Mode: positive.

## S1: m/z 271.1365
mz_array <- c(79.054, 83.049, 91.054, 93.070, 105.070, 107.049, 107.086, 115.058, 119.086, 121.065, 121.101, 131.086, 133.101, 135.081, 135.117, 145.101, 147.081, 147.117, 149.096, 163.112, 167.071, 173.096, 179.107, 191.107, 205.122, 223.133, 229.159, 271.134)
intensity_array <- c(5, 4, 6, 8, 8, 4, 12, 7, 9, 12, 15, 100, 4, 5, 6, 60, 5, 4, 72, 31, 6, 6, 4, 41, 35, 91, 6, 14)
ion <- c("C6H7+", "C5H7O+", "C7H7+", "C7H9+", "C8H9+", "C7H7O+", "C8H11+", "C6H11S+", "C9H11+", "C8H9O+", "C9H13+", "C10H11+", NA, "C9H11O+", "C10H15+", "C11H13+", "C10H11O+", NA, "C10H13O+", "C11H15O+", "C9H11O3+", "C12H13O+", "C11H15O2+", "C12H15O2+", "C13H17O2+", "C13H19O3+", NA, "precursor")
-> Ion formula probably C14H23O3S+. RT 9.3 min.

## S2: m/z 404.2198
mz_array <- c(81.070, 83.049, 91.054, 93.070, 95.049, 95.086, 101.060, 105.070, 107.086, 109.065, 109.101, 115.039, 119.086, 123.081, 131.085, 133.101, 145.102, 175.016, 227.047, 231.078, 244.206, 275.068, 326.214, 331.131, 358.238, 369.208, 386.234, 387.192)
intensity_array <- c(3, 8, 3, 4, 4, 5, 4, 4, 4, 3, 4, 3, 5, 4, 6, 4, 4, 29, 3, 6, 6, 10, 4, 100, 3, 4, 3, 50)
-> Likely metal adduct ion. RT 9.5 min.

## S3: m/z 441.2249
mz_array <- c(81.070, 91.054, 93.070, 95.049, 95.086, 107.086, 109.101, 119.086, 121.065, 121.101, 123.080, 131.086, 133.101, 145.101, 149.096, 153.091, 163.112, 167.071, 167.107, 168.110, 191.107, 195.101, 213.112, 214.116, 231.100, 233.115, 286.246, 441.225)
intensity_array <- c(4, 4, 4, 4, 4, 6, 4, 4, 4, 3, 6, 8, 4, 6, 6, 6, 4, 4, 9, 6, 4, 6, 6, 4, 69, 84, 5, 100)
ion <- c("C6H9+", "C7H7+", "C7H9+", "C6H7O+", "C7H11+", "C8H11+", "C8H13+", "C9H11+", "C8H9O+", "C9H13+", "C8H11O+", "C10H11+", "C10H13+", "C11H13+", "C10H13O+", "C9H13O2+", "C11H15O+", "C9H11O3+", "C10H15O2+", NA, "C12H15O2+", "C11H15O3+", "C11H17O4+", NA, "C12H16NaO3+", "C12H18NaO3+", NA, "precursor")
-> C24H34NaO6+; most likely C24H34O6 as [M+Na]+. No structure assigned. RT 9.5 min.

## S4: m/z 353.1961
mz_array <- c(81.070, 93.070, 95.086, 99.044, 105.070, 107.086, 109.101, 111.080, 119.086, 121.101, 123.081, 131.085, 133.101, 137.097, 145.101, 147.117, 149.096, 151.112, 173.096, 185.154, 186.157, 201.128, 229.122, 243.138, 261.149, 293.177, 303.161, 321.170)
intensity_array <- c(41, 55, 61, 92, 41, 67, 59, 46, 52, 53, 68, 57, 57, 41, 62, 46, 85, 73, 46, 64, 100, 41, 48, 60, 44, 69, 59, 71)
ion <- c("C6H9+", "C7H9+", "C7H11+", "C5H7O2+", "C8H9+", "C8H11+", "C8H13+", "C7H11O+", "C9H11+", "C9H13+", "C8H11O+", "C10H11+", "C10H13+", "C9H13O+", "C11H13+", "C11H15+", "C10H13O+", "C10H15O+", "C12H13O+", "C11H21O2+", NA, "C14H17O+", NA, "C16H19O2+", "C16H21O3+", NA, NA, "C18H25O5+")
-> Ion formula C19H29O6+; adduct and structure open. RT 9.6 min.

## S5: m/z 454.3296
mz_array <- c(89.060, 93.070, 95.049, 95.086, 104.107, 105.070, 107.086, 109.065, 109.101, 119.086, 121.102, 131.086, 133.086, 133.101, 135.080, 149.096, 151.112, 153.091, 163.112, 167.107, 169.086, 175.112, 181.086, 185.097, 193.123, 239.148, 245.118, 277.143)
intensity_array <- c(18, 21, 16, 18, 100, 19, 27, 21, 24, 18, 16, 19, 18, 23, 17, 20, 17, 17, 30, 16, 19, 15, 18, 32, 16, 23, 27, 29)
ion <- c(NA, "C7H9+", "C6H7O+", "C7H11+", "C5H14NO+", "C8H9+", "C8H11+", "C7H9O+", "C8H13+", "C9H11+", "C9H13+", "C10H11+", NA, "C10H13+", "C9H11O+", "C10H13O+", "C10H15O+", "C9H13O2+", "C11H15O+", "C10H15O2+", "C9H13O3+", "C12H15O+", "C10H13O3+", "C13H13O+", "C12H17O2+", NA, NA, NA)
-> C22H49NO6P+; most likely C22H48NO6P as [M+H]+. No structure assigned. Class: Glycerophospholipids. This scan alone may not settle the call. RT 9.7 min.

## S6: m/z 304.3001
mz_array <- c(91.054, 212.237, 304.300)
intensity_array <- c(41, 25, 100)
ion <- c("C7H7+", "C14H30N+", "precursor")
-> Benzododecinium, CCCCCCCCCCCC[N+](C)(C)Cc1ccccc1 or a close isomer (C21H38N, [M]+). Class: Benzene and substituted derivatives. RT 9.7 min.
Candidates for C21H38N [M]+, with the chance of each: Benzododecinium, CCCCCCCCCCCC[N+](C)(C)Cc1ccccc1 0.97; other 0.03

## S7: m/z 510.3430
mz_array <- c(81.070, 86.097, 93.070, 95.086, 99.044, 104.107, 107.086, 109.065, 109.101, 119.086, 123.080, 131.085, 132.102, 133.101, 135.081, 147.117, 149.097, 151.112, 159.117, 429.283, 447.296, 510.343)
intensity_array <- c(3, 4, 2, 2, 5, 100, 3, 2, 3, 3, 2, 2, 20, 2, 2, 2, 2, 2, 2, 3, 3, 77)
ion <- c(NA, "C5H12N+", NA, NA, "C5H7O2+", "C5H14NO+", NA, NA, NA, NA, NA, NA, "C6H14NO2+", NA, NA, NA, NA, NA, NA, NA, NA, "precursor")
-> Likely LDGCC 18:4, CCC=CCC=CCC=CCC=CCCCCC(=O)OCC(O)COC(OCC[N+](C)(C)C)C(=O)[O-] or a close isomer (C28H47NO7, [M+H]+). RT 9.4 min.

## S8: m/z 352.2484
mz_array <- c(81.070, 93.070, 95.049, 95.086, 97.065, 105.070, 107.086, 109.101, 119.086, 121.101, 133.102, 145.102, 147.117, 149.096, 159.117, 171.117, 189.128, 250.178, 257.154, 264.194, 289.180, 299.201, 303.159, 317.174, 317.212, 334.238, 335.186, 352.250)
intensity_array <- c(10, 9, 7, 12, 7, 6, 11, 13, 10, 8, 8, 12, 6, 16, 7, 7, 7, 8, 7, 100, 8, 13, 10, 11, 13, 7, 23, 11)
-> C20H34NO4+; most likely C20H30O4 as [M+NH4]+. No structure assigned. RT 9.4 min.

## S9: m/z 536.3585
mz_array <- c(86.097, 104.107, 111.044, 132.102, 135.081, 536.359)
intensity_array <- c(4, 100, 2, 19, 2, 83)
ion <- c("C5H12N+", "C5H14NO+", NA, "C6H14NO2+", NA, "precursor")
-> Likely LDGCC 20:5, CCC=CCC=CCC=CCC=CCC=CCCCC(=O)OCC(O)COC(OCC[N+](C)(C)C)C(=O)[O-] or a close isomer (C30H49NO7, [M+H]+). This scan alone may not settle the call. RT 9.6 min.

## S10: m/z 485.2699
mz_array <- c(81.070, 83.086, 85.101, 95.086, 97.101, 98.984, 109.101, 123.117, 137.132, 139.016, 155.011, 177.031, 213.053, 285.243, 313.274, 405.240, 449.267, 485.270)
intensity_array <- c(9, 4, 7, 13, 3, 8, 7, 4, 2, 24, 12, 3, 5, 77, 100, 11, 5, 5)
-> By mass alone: 109.101 C8H13+, 95.086 C7H11+, 85.101 C6H13+, 81.070 C6H9+. RT 9.5 min.

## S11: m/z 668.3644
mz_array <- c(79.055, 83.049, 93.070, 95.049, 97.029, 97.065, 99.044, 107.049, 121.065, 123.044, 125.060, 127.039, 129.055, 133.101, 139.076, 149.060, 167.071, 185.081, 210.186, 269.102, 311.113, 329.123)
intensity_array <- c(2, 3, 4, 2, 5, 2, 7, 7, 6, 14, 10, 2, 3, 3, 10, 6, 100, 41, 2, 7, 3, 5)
ion <- c(NA, NA, "C7H9+", NA, "C5H5O2+", NA, "C5H7O2+", "C7H7O+", "C8H9O+", "C7H7O2+", "C7H9O2+", NA, NA, NA, "C8H11O2+", "C9H9O2+", "C9H11O3+", "C9H13O4+", NA, "C13H17O6+", NA, "C15H21O8+")
-> C34H54NO12+; most likely C34H50O12 as [M+NH4]+. No structure assigned. RT 9.7 min.

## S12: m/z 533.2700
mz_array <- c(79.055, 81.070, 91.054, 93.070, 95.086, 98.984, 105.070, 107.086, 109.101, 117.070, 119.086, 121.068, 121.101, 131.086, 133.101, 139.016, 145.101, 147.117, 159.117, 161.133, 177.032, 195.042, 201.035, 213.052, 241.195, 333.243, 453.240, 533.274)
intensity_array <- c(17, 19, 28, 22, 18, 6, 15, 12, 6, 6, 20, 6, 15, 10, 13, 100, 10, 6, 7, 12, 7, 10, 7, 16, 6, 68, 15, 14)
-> By mass alone: 161.133 C12H17+, 159.117 C12H15+, 147.117 C11H15+, 145.101 C11H13+, 133.101 C10H13+, 131.086 C10H11+, 121.101 C9H13+, 119.086 C9H11+, 117.070 C9H9+, 109.101 C8H13+, 107.086 C8H11+, 105.070 C8H9+, 95.086 C7H11+, 93.070 C7H9+, 91.054 C7H7+, 81.070 C6H9+, 79.055 C6H7+. Possible markers: 91.054 (benzyl or tropylium). Formula candidates: C26H46O7PS+ (100% of fragment height). RT 9.3 min.

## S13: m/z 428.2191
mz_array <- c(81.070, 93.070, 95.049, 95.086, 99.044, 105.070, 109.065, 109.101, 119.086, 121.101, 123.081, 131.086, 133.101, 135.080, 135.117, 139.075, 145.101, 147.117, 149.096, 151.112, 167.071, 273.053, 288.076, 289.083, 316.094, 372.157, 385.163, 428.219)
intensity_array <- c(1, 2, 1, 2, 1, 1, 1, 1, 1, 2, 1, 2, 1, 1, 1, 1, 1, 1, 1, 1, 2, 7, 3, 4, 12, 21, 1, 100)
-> Likely metal adduct ion. RT 9.6 min.

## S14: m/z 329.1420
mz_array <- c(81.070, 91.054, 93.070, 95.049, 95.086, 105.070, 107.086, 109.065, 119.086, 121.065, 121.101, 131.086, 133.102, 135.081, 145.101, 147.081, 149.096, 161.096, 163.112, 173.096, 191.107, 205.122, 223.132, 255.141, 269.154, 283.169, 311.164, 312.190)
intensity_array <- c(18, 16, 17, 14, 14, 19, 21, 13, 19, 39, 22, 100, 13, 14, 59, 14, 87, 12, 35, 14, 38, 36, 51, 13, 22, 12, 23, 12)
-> Neutral losses: C2H2O3 to 255.141. By mass alone: 163.112 C11H15O+, 149.096 C10H13O+, 145.101 C11H13+, 135.081 C9H11O+, 133.102 C10H13+, 131.086 C10H11+, 121.101 C9H13+, 121.065 C8H9O+, 119.086 C9H11+, 109.065 C7H9O+, 107.086 C8H11+, 105.070 C8H9+, 95.086 C7H11+, 95.049 C6H7O+, 93.070 C7H9+, 91.054 C7H7+, 81.070 C6H9+. Possible markers: 91.054 (benzyl or tropylium). Formula candidates: C16H25O5S+ (85% of fragment height). RT 9.7 min.

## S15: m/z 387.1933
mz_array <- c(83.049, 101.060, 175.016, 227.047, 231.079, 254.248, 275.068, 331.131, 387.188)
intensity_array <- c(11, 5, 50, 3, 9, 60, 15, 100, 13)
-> C21H27N2O5+; most likely C21H26N2O5 as [M+H]+. No structure assigned. RT 9.5 min.

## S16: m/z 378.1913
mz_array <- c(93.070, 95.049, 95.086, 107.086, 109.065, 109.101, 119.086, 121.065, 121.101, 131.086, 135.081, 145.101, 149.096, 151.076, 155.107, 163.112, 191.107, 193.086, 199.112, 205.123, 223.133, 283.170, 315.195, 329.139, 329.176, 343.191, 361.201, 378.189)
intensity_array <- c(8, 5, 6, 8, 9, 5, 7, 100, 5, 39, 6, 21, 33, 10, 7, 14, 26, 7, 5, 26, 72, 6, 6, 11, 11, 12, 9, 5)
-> Formula candidates: C20H28NO6+ (92% of fragment height). Assuming C20H28NO6+: assigned ions: 329.139 C19H21O5+, 283.170 C19H23O2+, 223.133 C13H19O3+, 205.123 C13H17O2+, 199.112 C14H15O+, 193.086 C11H13O3+, 191.107 C12H15O2+, 163.112 C11H15O+, 155.107 C9H15O2+, 151.076 C9H11O2+, 149.096 C10H13O+, 145.101 C11H13+, 135.081 C9H11O+, 131.086 C10H11+, 121.101 C9H13+, 121.065 C8H9O+, 119.086 C9H11+, 109.101 C8H13+, 109.065 C7H9O+, 107.086 C8H11+, 95.086 C7H11+, 95.049 C6H7O+, 93.070 C7H9+. RT 9.4 min.

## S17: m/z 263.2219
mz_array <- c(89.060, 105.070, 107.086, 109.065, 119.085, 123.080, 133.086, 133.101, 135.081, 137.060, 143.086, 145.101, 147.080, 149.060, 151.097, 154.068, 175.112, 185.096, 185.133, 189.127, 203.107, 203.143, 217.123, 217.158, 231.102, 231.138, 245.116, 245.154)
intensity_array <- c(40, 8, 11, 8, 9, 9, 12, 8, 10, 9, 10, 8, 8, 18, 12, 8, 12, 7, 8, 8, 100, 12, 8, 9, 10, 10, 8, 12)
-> Ion formula C14H31O4+; adduct and structure open. This scan alone may not settle the call. Some main peaks are unassigned, so the spectrum may be mixed. RT 9.4 min.

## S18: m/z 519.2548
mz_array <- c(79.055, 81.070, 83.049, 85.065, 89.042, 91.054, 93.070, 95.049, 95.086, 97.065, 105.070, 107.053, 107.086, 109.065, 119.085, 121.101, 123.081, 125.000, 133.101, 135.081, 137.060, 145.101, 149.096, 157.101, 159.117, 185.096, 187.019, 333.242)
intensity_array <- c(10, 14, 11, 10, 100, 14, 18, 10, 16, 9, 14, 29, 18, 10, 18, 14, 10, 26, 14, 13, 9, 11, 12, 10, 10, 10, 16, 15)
ion <- c("C6H7+", "C6H9+", "C5H7O+", "C5H9O+", "C4H9S+", "C7H7+", "C7H9+", "C6H7O+", "C7H11+", "C6H9O+", "C8H9+", "C4H11OS+", "C8H11+", "C7H9O+", "C9H11+", "C9H13+", "C8H11O+", "C2H6O4P+", "C10H13+", "C9H11O+", "C8H9O2+", "C11H13+", "C10H13O+", "C12H13+", "C12H15+", "C13H13O+", NA, "C21H33O3+")
-> Ion formula probably C25H44O7PS+. RT 9.4 min.

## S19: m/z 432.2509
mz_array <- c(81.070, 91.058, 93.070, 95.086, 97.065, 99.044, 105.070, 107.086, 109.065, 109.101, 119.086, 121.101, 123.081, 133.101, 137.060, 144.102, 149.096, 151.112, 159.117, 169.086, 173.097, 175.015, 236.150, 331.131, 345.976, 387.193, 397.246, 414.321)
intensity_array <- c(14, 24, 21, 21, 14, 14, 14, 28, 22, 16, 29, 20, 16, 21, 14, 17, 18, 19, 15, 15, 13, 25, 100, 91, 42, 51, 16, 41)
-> Neutral losses: C2H7N to 387.193. By mass alone: 159.117 C12H15+, 151.112 C10H15O+, 149.096 C10H13O+, 144.102 C7H14NO2+, 137.060 C8H9O2+, 133.101 C10H13+, 123.081 C8H11O+, 121.101 C9H13+, 119.086 C9H11+, 109.101 C8H13+, 109.065 C7H9O+, 107.086 C8H11+, 105.070 C8H9+, 99.044 C5H7O2+, 97.065 C6H9O+, 95.086 C7H11+, 93.070 C7H9+, 81.070 C6H9+. Formula candidates: C21H39NO6P+ (83% of fragment height). RT 9.5 min.

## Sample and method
Source given for the study: Ocean Environmental Samples
Instrument: Q Exactive
Method: Q Exactive
Setting: ocean, CCE P2107 cruise
Study: 220420 CCEP2107JA EnvMetabOrbi
Tags: Ocean
